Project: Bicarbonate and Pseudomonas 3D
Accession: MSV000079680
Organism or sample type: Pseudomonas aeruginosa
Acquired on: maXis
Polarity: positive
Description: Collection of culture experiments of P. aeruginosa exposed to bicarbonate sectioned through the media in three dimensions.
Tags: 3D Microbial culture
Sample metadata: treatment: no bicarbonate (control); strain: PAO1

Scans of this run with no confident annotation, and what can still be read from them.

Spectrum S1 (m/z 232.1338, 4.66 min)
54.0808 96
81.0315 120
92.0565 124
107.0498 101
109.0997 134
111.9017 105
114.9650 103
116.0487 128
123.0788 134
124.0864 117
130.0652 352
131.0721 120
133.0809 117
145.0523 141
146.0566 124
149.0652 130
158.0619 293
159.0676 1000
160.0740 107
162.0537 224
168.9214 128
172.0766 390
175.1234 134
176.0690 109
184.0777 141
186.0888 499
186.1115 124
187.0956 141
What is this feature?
Fragments: 172.0766 C11H10NO+, 162.0537 C9H8NO2+, 130.0652 C9H8N+, 116.0487 C8H6N+. Ion C14H18NO2+, likely [M+H]+ of C14H17NO2; structure open.

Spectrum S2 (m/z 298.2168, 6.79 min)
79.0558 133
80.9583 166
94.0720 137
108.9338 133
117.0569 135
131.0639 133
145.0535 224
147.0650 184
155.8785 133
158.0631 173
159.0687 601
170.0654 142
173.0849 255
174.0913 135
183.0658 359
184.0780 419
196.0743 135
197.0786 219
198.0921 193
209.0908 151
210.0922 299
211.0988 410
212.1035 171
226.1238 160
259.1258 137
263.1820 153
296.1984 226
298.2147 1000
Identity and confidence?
Fragments: 226.1238 C15H16NO+, 198.0921 C13H12NO+, 174.0913 C11H12NO+. Ion formula probably C20H28NO+. Some main peaks are unassigned, so the spectrum may be mixed.

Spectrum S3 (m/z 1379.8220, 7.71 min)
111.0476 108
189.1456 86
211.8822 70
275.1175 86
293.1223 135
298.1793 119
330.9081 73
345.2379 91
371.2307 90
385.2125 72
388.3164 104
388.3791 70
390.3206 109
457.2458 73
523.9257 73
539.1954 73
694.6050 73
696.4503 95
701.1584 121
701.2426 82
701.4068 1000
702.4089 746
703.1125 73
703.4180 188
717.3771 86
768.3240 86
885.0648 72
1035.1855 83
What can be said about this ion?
Ion formula probably C68H124NaO26+. This ion alone may not settle the call. Some main peaks are unassigned, so the spectrum may be mixed.

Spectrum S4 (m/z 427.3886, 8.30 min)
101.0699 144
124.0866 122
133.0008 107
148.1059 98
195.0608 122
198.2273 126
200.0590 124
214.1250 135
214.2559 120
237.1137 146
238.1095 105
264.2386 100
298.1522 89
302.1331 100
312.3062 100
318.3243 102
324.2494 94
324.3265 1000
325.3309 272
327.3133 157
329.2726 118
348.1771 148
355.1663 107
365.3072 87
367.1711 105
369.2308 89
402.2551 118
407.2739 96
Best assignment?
Ion formula probably C25H51N2O3+. A better scan would help confirm this.

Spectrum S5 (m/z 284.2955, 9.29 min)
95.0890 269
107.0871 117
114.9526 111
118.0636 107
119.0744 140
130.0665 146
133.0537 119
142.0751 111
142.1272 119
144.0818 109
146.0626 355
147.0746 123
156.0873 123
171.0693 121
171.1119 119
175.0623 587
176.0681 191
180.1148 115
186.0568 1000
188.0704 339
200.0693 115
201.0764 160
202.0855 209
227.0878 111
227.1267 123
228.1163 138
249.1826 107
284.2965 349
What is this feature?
Ion formula probably C18H38NO+. Some main peaks are unassigned, so the spectrum may be mixed.

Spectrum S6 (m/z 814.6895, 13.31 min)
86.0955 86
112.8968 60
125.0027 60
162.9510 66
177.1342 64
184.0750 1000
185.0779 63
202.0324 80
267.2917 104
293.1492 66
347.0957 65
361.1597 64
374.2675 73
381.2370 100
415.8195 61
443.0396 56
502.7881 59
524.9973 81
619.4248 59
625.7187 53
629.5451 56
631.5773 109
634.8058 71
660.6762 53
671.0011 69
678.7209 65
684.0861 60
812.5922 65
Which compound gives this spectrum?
Tentatively the lipid SM 42:2;O2 (C47H93N2O6P, [M+H]+). What was isolated is the M+1 isotope of that ion. Confidence 0.62.
